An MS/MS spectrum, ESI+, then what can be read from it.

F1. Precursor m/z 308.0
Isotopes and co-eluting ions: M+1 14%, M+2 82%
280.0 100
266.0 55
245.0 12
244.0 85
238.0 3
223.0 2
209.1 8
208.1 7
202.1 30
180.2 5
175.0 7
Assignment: Reads as inorganic or metal-containing ion. This scan alone may not settle the call. (p = 0.78). Eluted at 0.0 min. CE 35.

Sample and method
Study organism: Brassica oleracea var. capitata
Mass spectrometer: LTQ-FT (Thermo Fisher Scientific)
This injection: tissue: leaf; organism: Brassica oleracea var. capitata; cultivar: Kinkei201gou
Project: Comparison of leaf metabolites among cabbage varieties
